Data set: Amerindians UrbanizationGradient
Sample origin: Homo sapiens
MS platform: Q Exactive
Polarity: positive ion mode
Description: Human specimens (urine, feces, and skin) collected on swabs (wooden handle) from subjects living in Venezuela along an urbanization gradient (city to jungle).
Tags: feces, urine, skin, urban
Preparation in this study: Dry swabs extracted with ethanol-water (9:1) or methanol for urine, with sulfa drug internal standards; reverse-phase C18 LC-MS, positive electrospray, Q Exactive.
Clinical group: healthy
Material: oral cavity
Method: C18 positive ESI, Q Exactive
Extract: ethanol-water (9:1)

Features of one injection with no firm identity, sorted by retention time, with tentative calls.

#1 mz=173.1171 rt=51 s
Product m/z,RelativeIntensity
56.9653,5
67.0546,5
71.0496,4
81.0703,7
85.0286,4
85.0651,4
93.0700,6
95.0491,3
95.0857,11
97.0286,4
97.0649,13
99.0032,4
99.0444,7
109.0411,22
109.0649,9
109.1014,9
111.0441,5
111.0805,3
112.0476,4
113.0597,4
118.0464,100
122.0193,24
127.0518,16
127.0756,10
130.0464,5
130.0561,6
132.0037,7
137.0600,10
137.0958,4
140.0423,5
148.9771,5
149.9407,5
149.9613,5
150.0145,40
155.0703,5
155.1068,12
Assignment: Ion C9H17O3+, likely [M+H]+ of C9H16O3; structure open. Some main peaks are unassigned, so the spectrum may be mixed.

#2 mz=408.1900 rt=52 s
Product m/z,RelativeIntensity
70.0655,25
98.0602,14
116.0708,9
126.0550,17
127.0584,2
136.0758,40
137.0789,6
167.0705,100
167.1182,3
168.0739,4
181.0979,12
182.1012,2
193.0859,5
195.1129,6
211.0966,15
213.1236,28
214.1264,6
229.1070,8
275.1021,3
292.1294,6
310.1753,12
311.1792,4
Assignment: Low-mass fragments fit 126.0550 C6H8NO2+, 116.0708 C5H10NO2+, 98.0602 C5H8NO+, 70.0655 C4H8N+. Possible markers: 70.0655 (proline immonium). No formula scored well. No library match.

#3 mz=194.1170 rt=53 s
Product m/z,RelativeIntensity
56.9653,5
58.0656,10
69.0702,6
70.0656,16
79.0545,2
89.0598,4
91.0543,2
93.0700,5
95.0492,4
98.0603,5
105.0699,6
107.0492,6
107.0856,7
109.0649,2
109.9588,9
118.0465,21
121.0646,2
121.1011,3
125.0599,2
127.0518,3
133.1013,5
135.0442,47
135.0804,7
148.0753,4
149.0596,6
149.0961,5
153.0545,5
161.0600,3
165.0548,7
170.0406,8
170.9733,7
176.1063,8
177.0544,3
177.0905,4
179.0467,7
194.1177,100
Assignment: Ion C11H16NO2+, likely [M+H]+ of C11H15NO2; structure open.
Peaks:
58.0656 C3H8N+
69.0702 C5H9+
70.0656 C4H8N+
79.0545 C6H7+
91.0543 C7H7+
93.0700 C7H9+
95.0492 C6H7O+ loss of C5H9NO
98.0603 C5H8NO+ loss of C6H8O
105.0699 C8H9+ loss of C3H7NO2
107.0492 C7H7O+ loss of C4H9NO
107.0856 C8H11+ loss of C3H5NO2
109.0649 C7H9O+ loss of C4H7NO
121.0646 C8H9O+ loss of C3H7NO
125.0599 C7H9O2+ loss of C4H7N
135.0442 C8H7O2+ loss of C3H9N
135.0804 C9H11O+ loss of C2H5NO
148.0753 C9H10NO+ loss of C2H6O
149.0596 C9H9O2+ loss of C2H7N
149.0961 C10H13O+ loss of CH3NO
176.1063 C11H14NO+ loss of H2O
177.0905 C11H13O2+ loss of NH3
194.1177 C11H16NO2+ precursor

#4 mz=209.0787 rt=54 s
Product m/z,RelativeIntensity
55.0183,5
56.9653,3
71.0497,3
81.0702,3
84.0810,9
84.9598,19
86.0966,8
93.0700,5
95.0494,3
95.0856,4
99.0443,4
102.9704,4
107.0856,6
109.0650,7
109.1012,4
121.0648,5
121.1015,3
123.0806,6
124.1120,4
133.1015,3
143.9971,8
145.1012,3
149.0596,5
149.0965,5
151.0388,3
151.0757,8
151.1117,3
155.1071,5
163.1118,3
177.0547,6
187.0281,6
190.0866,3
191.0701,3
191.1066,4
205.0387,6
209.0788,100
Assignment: Low-mass fragments fit 109.1012 C8H13+, 109.0650 C7H9O+, 107.0856 C8H11+, 99.0443 C5H7O2+, 95.0856 C7H11+, 95.0494 C6H7O+, 93.0700 C7H9+, 81.0702 C6H9+, 71.0497 C4H7O+, 55.0183 C3H3O+. No formula scored well. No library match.

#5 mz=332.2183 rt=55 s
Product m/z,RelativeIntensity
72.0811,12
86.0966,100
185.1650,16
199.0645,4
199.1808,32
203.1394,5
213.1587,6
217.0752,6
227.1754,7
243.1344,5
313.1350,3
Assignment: Ion C15H30N3O5+, likely [M+H]+ of C15H29N3O5; structure open. Likely class: Polypeptides.
Possible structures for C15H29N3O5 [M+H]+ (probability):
Ile-Ile-Ser, CCC(C)C(N)C(=O)NC(C(=O)NC(CO)C(=O)O)C(C)CC: 9%
Ile-Leu-Ser, CCC(C)C(N)C(=O)NC(CC(C)C)C(=O)NC(CO)C(=O)O: 8%
Leu-Ile-Ser, CCC(C)C(NC(=O)C(N)CC(C)C)C(=O)NC(CO)C(=O)O: 7%
Leu-Leu-Ser, CC(C)CC(N)C(=O)NC(CC(C)C)C(=O)NC(CO)C(=O)O: 5%
something else: 71%
Peaks:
72.0811 C4H10N+
86.0966 C5H12N+
185.1650 C10H21N2O+
199.1808 C11H23N2O+
203.1394 C9H19N2O3+
227.1754 C12H23N2O2+
243.1344 C11H19N2O4+ loss of C4H11NO

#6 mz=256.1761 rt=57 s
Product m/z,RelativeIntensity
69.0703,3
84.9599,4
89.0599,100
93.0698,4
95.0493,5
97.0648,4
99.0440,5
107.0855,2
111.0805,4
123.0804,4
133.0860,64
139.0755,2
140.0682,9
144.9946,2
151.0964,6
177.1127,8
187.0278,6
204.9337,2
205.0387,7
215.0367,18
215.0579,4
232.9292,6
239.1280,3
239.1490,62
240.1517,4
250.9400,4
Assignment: [M+NH4]+ of C10H22O6; best candidate, uncertain: pentaethylene glycol, OCCOCCOCCOCCOCCO.
Possible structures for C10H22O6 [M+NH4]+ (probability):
pentaethylene glycol, OCCOCCOCCOCCOCCO: 62%
something else: 38%
Peaks:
89.0599 C4H9O2+
95.0493 C6H7O+
99.0440 C5H7O2+
111.0805 C7H11O+
151.0964 C6H15O4+
177.1127 C8H17O4+ loss of C2H9NO2
239.1490 C10H23O6+ loss of NH3

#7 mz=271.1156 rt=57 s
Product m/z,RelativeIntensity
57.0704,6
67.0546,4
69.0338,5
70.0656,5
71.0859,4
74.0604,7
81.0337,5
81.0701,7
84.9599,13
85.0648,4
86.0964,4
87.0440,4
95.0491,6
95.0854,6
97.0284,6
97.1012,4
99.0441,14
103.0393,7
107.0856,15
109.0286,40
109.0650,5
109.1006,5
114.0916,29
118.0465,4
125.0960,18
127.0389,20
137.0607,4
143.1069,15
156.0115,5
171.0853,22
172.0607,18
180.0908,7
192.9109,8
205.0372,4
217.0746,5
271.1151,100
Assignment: Low-mass fragments fit 143.1069 C8H15O2+, 114.0916 C6H12NO+, 109.1006 C8H13+, 109.0650 C7H9O+, 107.0856 C8H11+, 103.0393 C4H7O3+, 99.0441 C5H7O2+, 97.1012 C7H13+, 95.0854 C7H11+, 87.0440 C4H7O2+, 86.0964 C5H12N+, 81.0701 C6H9+, 81.0337 C5H5O+, 74.0604 C3H8NO+, 71.0859 C5H11+, 70.0656 C4H8N+, 69.0338 C4H5O+, 67.0546 C5H7+, 57.0704 C4H9+. No formula scored well. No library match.

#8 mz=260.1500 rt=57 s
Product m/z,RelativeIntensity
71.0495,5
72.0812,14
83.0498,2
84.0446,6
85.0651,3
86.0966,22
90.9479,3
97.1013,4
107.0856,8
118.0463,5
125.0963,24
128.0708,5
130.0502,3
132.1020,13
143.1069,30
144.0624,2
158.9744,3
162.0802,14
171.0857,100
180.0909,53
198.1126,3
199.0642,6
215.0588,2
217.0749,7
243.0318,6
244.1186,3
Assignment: Tentative composition C12H22NO5+. This spectrum alone may not be enough to confirm it. Some main peaks are unassigned, so the spectrum may be mixed.
